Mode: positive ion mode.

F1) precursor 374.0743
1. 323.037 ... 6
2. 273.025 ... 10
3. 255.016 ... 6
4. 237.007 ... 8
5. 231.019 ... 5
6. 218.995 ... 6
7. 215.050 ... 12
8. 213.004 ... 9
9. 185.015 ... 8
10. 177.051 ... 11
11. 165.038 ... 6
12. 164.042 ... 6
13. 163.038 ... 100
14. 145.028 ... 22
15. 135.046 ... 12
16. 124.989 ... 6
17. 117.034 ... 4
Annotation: Tentative formulas, best first: C13H17N3O8P+ 0.44. RT = 2.0 min

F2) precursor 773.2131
1. 467.107 ... 2
2. 466.100 ... 5
3. 465.101 ... 16 (C21H21O12+)
4. 305.056 ... 2
5. 304.052 ... 23
6. 303.049 ... 100 (C15H11O7+)
7. 177.055 ... 2
8. 163.040 ... 2
9. 145.050 ... 3
10. 129.056 ... 2
Annotation: Tentatively CC1OC(OCC2OC(Oc3cc(O)c4c(=O)c(OC5OC(CO)C(O)C(O)C5O)c(-c5ccc(O)c(O)c5)oc4c3)C(O)C(O)C2O)C(O)C(O)C1O or a related isomer (C33H40O21, [M+H]+). Likely class: Flavonoids. Estimated probability 0.53. RT = 2.2 min

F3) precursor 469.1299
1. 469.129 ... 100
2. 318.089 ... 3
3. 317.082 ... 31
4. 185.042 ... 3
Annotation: Ion formula C19H26NaO12+; adduct and structure open. A better scan would help confirm this. RT = 2.4 min

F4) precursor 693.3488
1. 693.349 ... 98 (C37H49N4O9+ precursor)
2. 691.332 ... 18
3. 690.323 ... 7
4. 649.108 ... 5
5. 529.297 ... 5
6. 472.236 ... 5
7. 456.217 ... 5
8. 455.215 ... 13
9. 402.155 ... 4
10. 386.122 ... 7
11. 377.022 ... 4
12. 303.048 ... 10
13. 294.187 ... 7
14. 293.184 ... 23
15. 223.114 ... 15
16. 222.112 ... 100 (C12H16NO3+)
17. 221.128 ... 7 (C12H17N2O2+)
18. 220.096 ... 5
19. 219.016 ... 5
20. 165.053 ... 6
21. 158.999 ... 4
22. 123.045 ... 5 (C7H7O2+ (piece *Cc1ccc(O)c(O)c1))
Annotation: Likely O=C(C=Cc1ccc(O)c(O)c1)NCCCN(CCCCNCCCNC(=O)CCc1ccc(O)c(O)c1)C(=O)CCc1ccc(O)c(O)c1 (C37H48N4O9, [M+H]+). Likely class: Phenols. Estimated probability 0.72. RT = 2.7 min.
Ranked candidates for C37H48N4O9 [M+H]+: O=C(C=Cc1ccc(O)c(O)c1)NCCCN(CCCCNCCCNC(=O)CCc1ccc(O)c(O)c1)C(=O)CCc1ccc(O)c(O)c1, p=0.72; something else, p=0.28

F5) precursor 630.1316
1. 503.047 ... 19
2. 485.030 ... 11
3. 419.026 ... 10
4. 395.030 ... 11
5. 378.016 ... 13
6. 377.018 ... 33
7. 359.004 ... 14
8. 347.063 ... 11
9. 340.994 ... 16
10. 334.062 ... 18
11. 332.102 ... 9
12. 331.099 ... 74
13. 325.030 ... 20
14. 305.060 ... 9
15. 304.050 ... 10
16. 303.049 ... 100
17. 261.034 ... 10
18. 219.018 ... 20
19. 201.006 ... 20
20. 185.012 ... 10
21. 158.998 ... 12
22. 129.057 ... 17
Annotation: Tentative formulas, best first: C25H28NO18+ 0.32. RT = 2.7 min

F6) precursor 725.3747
1. 725.376 ... 100 (C38H53N4O10+ precursor)
2. 723.357 ... 15
3. 690.318 ... 5
4. 561.327 ... 7
5. 531.314 ... 8
6. 504.267 ... 5
7. 324.197 ... 6
8. 323.194 ... 17
9. 294.187 ... 12
10. 293.186 ... 52 (C16H25N2O3+)
11. 288.058 ... 9
12. 287.054 ... 44
13. 253.125 ... 10
14. 252.122 ... 48 (C13H18NO4+)
15. 251.141 ... 6 (C13H19N2O3+)
16. 223.114 ... 13
17. 222.112 ... 96 (C12H16NO3+)
18. 221.128 ... 8 (C12H17N2O2+)
19. 193.050 ... 4
20. 165.053 ... 6
21. 153.055 ... 5 (C8H9O3+)
22. 123.044 ... 5 (C7H7O2+)
Annotation: Best ion formula, uncertain: C38H53N4O10+. Estimated probability 0.55. RT = 2.9 min

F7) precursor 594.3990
1. 594.398 ... 15 (C33H56NO8+ precursor)
2. 578.391 ... 5
3. 577.389 ... 31
4. 576.388 ... 70 (C33H54NO7+ (loss of H2O))
5. 575.378 ... 6
6. 574.370 ... 12
7. 548.371 ... 3
8. 547.358 ... 3
9. 436.275 ... 6
10. 435.273 ... 20 (C25H39O6+ (loss of C8H17NO2))
11. 289.060 ... 3
12. 288.057 ... 11
13. 287.054 ... 100 (C15H11O6+)
14. 273.219 ... 4
15. 256.213 ... 6
16. 255.209 ... 29 (C19H27+)
17. 253.194 ... 3
18. 161.133 ... 5 (C12H17+)
19. 159.118 ... 2
20. 149.098 ... 4
21. 147.117 ... 4
22. 140.107 ... 3
Annotation: Best ion formula, uncertain: C33H56NO8+. Estimated probability 0.85. RT = 2.9 min

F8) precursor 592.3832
1. 592.381 ... 3 (C33H54NO8+ precursor)
2. 577.390 ... 12
3. 576.388 ... 41
4. 575.372 ... 6
5. 574.372 ... 16 (C33H52NO7+ (loss of H2O))
6. 449.107 ... 1
7. 436.274 ... 2
8. 435.274 ... 6 (C25H39O6+ (loss of C8H15NO2))
9. 288.056 ... 9
10. 287.055 ... 100 (C15H11O6+)
11. 273.219 ... 2
12. 271.203 ... 3
13. 256.212 ... 2
14. 255.209 ... 11 (C19H27+)
15. 254.201 ... 2
16. 253.195 ... 6 (C19H25+)
17. 161.131 ... 1
18. 157.100 ... 2
19. 147.117 ... 1
20. 145.049 ... 2
21. 129.057 ... 1
22. 112.076 ... 2
Annotation: Best ion formula, uncertain: C33H54NO8+. Likely class: Steroids and steroid derivatives. Estimated probability 0.67. RT = 3.0 min

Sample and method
Source: Solanum lycopersicum
Instrument: maXis
Method: maXis QTOF, C18, positive mode
Material: petiole
Dataset: 3D Nightshade MaXis
Tags: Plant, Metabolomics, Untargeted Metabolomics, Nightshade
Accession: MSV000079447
